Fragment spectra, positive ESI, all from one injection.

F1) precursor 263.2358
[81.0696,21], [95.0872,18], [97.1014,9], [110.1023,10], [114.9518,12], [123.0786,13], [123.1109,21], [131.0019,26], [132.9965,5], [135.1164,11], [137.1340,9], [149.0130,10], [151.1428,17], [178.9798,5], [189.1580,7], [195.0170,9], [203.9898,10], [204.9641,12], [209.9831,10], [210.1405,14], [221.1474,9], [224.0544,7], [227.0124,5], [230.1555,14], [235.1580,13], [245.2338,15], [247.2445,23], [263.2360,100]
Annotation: By mass alone: 137.1340 C10H17+, 97.1014 C7H13+. Retention time: 64 s.

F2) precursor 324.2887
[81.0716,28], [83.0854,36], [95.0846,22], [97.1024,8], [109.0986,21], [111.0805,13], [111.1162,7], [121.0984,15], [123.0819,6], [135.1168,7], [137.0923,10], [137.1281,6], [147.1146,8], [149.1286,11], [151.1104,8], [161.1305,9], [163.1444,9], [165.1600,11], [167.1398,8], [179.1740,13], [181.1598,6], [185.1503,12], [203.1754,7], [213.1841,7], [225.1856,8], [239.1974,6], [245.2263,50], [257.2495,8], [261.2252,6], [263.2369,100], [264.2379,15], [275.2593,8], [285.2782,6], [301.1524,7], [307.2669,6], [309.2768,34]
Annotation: Tentative composition C20H38NO2+. Another ion of the same compound would help confirm this. Confidence 0.74. Retention time: 68 s.
Annotated peaks: 83.0854 = C6H11+; 95.0846 = C7H11+; 97.1024 = C7H13+; 111.0805 = C7H11O+; 111.1162 = C8H15+; 123.0819 = C8H11O+; 135.1168 = C10H15+; 151.1104 = C10H15O+; 181.1598 = C12H21O+; 213.1841 = C13H25O2+; 225.1856 = C14H25O2+ (loss of C6H13N); 245.2263 = C18H29+ (loss of C2H9NO2); 257.2495 = C16H33O2+ (loss of C4H5N); 263.2369 = C18H31O+ (loss of C2H7NO); 285.2782 = C18H37O2+ (loss of C2HN)

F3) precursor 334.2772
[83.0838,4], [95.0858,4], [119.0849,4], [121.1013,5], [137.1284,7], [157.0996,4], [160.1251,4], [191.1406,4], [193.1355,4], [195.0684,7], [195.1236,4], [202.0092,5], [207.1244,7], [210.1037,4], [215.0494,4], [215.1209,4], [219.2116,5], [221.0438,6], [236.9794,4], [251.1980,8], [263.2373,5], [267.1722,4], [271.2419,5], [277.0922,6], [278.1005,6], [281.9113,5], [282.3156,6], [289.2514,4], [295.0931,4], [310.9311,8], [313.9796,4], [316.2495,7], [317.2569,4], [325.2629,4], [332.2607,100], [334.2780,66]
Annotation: Ranked ion formulas (unconfirmed): C21H36NO2+, score 0.32. Retention time: 70 s.

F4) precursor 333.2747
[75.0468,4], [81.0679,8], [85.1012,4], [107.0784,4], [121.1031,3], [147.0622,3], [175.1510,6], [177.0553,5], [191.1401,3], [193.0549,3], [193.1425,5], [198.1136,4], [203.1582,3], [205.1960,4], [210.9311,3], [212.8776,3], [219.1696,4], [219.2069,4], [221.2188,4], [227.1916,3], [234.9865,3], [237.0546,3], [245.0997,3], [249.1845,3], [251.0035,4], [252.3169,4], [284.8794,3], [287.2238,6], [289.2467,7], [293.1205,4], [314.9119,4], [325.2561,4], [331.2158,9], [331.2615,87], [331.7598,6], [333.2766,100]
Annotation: The ion is C20H38NaO2+. Another ion of the same compound would help confirm this. Retention time: 92 s.

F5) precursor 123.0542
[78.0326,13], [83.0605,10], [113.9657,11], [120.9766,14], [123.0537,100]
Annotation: Tentative composition C6H7N2O+. Retention time: 93 s.

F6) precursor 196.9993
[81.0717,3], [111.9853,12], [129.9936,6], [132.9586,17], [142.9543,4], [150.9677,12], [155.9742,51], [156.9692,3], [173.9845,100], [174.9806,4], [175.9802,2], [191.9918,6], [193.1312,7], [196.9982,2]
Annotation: Reads as inorganic or metal-containing ion. Confidence 0.80. Retention time: 94 s.

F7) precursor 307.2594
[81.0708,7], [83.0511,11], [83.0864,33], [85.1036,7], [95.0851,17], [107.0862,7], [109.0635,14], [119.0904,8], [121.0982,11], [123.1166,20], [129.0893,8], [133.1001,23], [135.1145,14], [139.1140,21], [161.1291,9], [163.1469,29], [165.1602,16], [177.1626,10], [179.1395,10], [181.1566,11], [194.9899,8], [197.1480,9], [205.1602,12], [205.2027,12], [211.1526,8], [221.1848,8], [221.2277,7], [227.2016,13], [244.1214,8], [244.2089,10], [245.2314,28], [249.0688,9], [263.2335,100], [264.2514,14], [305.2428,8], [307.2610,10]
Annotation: [M+Na]+ of C18H36O2; a weak lead is ethyl hexadecanoate, CCCCCCCCCCCCCCCC(=O)OCC or something close to it. Another ion of the same compound would help confirm this. Confidence 0.58. Retention time: 97 s.
Annotated peaks: 81.0708 = C6H9+; 83.0864 = C6H11+; 95.0851 = C7H11+; 107.0862 = C8H11+; 123.1166 = C9H15+; 129.0893 = C7H13O2+; 179.1395 = C10H20NaO+; 221.2277 = C16H29+ (loss of C2H7NaO2); 227.2016 = C14H27O2+ (loss of C4H9Na); 263.2335 = C16H32NaO+ (loss of C2H4O); 307.2610 = C18H36NaO2+ (precursor)

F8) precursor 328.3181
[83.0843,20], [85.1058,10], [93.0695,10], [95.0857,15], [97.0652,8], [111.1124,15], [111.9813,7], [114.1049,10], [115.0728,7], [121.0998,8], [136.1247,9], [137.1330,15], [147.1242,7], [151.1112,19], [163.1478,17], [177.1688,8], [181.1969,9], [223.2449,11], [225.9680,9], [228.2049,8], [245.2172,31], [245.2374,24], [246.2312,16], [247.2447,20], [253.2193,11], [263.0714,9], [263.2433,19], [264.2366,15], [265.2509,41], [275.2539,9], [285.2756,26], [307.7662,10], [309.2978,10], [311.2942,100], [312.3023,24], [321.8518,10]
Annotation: Tentative composition C20H42NO2+. A better scan would help confirm this. Confidence 0.88. Retention time: 99 s.
Annotated peaks: 83.0843 = C6H11+; 93.0695 = C7H9+; 95.0857 = C7H11+; 97.0652 = C6H9O+; 121.0998 = C9H13+; 137.1330 = C10H17+; 151.1112 = C10H15O+; 163.1478 = C12H19+; 265.2509 = C18H33O+ (loss of C2H9NO); 285.2756 = C18H37O2+ (loss of C2H5N); 311.2942 = C20H39O2+ (loss of NH3)

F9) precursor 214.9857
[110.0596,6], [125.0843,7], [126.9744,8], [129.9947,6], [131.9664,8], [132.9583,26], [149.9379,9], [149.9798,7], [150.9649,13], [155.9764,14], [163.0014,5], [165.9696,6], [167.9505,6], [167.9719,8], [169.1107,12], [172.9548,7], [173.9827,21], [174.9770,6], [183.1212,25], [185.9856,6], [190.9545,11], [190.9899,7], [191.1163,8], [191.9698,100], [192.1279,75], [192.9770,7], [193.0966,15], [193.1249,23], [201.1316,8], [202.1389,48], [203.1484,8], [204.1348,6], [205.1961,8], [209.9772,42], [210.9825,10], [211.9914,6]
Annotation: Reads as inorganic or metal-containing ion. A better scan would help confirm this. Confidence 0.76. Retention time: 111 s.

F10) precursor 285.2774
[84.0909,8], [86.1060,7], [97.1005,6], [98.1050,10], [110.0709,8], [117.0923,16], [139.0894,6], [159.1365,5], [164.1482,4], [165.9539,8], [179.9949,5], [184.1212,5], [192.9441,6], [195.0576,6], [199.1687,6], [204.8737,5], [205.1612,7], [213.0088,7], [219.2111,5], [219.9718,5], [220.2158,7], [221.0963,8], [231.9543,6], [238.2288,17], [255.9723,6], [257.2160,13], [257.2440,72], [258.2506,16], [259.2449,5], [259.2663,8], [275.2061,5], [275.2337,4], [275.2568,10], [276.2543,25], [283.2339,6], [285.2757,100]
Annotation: Tentative composition C18H37O2+. A better scan would help confirm this. Much of the strong signal is not assigned to this ion. Retention time: 117 s.

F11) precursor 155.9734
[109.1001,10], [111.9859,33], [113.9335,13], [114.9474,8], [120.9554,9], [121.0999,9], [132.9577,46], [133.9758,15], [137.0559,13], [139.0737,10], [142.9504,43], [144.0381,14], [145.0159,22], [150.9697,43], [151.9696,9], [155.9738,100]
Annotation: Reads as inorganic or metal-containing ion. A better scan would help confirm this. Confidence 0.76. Retention time: 118 s.

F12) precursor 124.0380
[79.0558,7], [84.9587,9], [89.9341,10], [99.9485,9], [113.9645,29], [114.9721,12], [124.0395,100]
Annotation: Tentative composition C6H6NO2+. A better scan would help confirm this. Retention time: 127 s.

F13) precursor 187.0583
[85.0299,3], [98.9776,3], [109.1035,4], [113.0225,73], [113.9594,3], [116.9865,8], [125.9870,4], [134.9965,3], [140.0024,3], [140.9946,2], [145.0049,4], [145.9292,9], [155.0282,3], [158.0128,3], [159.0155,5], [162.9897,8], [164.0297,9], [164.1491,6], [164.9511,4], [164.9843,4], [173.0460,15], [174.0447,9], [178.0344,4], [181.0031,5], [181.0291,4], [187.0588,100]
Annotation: Ion C8H11O5+, likely [M+H]+ of C8H10O5; structure open. A better scan would help confirm this. Confidence 0.77. Retention time: 136 s.
Annotated peaks: 85.0299 = C4H5O2+; 113.0225 = C5H5O3+ (loss of C3H6O2); 173.0460 = C7H9O5+ (loss of CH2); 187.0588 = C8H11O5+ (precursor)

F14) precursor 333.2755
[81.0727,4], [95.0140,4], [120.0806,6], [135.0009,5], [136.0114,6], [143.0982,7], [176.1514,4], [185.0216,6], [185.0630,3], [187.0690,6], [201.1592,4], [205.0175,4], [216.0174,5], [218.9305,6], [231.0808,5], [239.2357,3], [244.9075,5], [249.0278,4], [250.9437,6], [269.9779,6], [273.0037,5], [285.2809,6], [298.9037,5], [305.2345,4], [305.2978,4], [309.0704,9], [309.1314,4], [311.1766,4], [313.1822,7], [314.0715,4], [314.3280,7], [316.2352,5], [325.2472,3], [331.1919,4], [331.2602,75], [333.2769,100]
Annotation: The ion is C20H38NaO2+. Another ion of the same compound would help confirm this. Retention time: 160 s.

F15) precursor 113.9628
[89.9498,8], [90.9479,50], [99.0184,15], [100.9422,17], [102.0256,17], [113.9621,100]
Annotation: Likely iron adduct ion: FeC2H4NO+. A better scan would help confirm this. Confidence 0.92. Retention time: 164 s.

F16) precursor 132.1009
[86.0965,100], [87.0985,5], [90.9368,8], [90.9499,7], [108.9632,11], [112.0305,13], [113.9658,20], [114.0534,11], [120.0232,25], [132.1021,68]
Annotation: Ion C6H14NO2+, likely [M+H]+ of C6H13NO2; structure open. Likely class: Carboxylic acids and derivatives. A better scan would help confirm this. Confidence 0.91. Retention time: 177 s.
Structure candidates for C6H13NO2 [M+H]+, most likely first: Leucine, CC(C)CC(N)C(=O)O: 0.27; Isoleucine, CCC(C)C(N)C(=O)O: 0.04; other: 0.69
Annotated peaks: 86.0965 = C5H12N+ (loss of CH2O2); 132.1021 = C6H14NO2+ (precursor)

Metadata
MS platform: maXis
Run type: blank
Study: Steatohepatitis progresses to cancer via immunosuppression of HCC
